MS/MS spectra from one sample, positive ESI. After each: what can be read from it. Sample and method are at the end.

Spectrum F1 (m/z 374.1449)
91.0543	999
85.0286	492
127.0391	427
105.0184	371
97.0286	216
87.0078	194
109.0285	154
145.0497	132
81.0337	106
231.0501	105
[M+NH4]+ of C16H20O9; a weak lead is O=C(O)CC(=O)OCC1OC(OCc2ccccc2)C(O)C(O)C1O or something close to it. RT = 559 s.
Possible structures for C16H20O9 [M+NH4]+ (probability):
O=C(O)CC(=O)OCC1OC(OCc2ccccc2)C(O)C(O)C1O, p=0.56
something else, p=0.44
Peak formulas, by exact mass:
m/z 231.0501 C9H11O7+ (C7H13NO2 lost)
m/z 145.0497 C6H9O4+
m/z 127.0391 C6H7O3+
m/z 109.0285 C6H5O2+
m/z 105.0184 C3H5O4+
m/z 97.0286 C5H5O2+
m/z 91.0543 C7H7+
m/z 87.0078 C3H3O3+
m/z 85.0286 C4H5O2+
m/z 81.0337 C5H5O+

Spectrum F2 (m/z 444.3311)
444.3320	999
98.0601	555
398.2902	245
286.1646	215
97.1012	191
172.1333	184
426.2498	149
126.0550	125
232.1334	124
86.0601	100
Neutral losses: C2H6O to 398.2902. Small ions: 126.0550 C6H8NO2+, 98.0601 C5H8NO+, 97.1012 C7H13+, 86.0601 C4H8NO+. Ranked ion formulas (unconfirmed): C24H46NO6+ (score 0.41, explains 78%). RT = 561 s

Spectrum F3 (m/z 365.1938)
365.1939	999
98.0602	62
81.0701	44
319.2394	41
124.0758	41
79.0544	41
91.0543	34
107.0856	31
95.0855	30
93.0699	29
Ion formula probably C18H30NaO6+. The call may need more than this one scan. RT = 568 s.
Peak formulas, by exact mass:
m/z 365.1939 C18H30NaO6+ (precursor)
m/z 107.0856 C8H11+
m/z 95.0855 C7H11+
m/z 93.0699 C7H9+
m/z 91.0543 C7H7+
m/z 81.0701 C6H9+
m/z 79.0544 C6H7+

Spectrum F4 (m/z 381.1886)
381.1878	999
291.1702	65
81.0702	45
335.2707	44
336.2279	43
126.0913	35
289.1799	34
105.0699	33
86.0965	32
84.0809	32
Small ions: 105.0699 C8H9+, 86.0965 C5H12N+, 84.0809 C5H10N+, 81.0702 C6H9+. Commonly read as 86.0965 (leucine or isoleucine immonium), 84.0809 (lysine or pipecolate immonium), though other structures fit. RT = 571 s

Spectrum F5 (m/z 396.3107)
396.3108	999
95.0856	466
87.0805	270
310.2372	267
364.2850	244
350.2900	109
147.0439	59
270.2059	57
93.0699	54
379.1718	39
Ion formula probably C23H42NO4+. RT = 572 s.
Peak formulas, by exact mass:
m/z 396.3108 C23H42NO4+ (precursor)
m/z 364.2850 C22H38NO3+ (CH4O lost)
m/z 310.2372 C18H32NO3+ (C5H10O lost)
m/z 270.2059 C15H28NO3+ (C8H14O lost)
m/z 147.0439 C9H7O2+
m/z 95.0856 C7H11+
m/z 93.0699 C7H9+
m/z 87.0805 C5H11O+

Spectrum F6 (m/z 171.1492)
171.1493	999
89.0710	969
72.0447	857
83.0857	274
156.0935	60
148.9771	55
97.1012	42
C9H19N2O+; most likely C9H18N2O as [M+H]+. No structure assigned. RT = 573 s.
Possible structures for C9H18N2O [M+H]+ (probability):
3-Cyclohexyl-1,1-dimethylurea, CN(C)C(=O)NC1CCCCC1, p=0.14
something else, p=0.86
Peak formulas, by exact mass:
m/z 171.1493 C9H19N2O+ (precursor)
m/z 97.1012 C7H13+ (C2H6N2O lost)
m/z 89.0710 C3H9N2O+ (C6H10 lost)
m/z 83.0857 C6H11+ (C3H8N2O lost)
m/z 72.0447 C3H6NO+ (C6H13N lost)

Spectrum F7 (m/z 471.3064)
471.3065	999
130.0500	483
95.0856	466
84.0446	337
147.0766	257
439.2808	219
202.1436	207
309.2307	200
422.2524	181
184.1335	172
Ion formula probably C24H43N2O7+. RT = 574 s.
Peak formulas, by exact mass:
m/z 471.3065 C24H43N2O7+ (precursor)
m/z 439.2808 C23H39N2O6+ (CH4O lost)
m/z 422.2524 C23H36NO6+ (CH7NO lost)
m/z 309.2307 C18H31NO3+•
m/z 202.1436 C10H20NO3+
m/z 184.1335 C10H18NO2+
m/z 147.0766 C5H11N2O3+
m/z 130.0500 C5H8NO3+
m/z 95.0856 C7H11+
m/z 84.0446 C4H6NO+

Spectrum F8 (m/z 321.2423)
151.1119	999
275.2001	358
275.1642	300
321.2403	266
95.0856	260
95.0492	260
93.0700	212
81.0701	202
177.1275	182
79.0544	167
C20H33O3+; most likely C20H32O3 as [M+H]+. No structure assigned. RT = 575 s.
Peak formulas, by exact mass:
m/z 321.2403 C20H33O3+ (precursor)
m/z 275.2001 C18H27O2+ (C2H6O lost)
m/z 177.1275 C12H17O+ (C8H16O2 lost)
m/z 151.1119 C10H15O+ (C10H18O2 lost)
m/z 95.0856 C7H11+
m/z 95.0492 C6H7O+
m/z 93.0700 C7H9+
m/z 81.0701 C6H9+
m/z 79.0544 C6H7+

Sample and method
Species: Solanum lycopersicum
MS platform: Q Exactive
Preparation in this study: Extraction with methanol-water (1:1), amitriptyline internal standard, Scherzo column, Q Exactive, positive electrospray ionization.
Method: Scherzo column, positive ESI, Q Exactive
Extract: methanol-water (1:1)
Time: 1 days post planting
Material: Seedling
Data set: Tomato Endophyte Positive Mode
Repository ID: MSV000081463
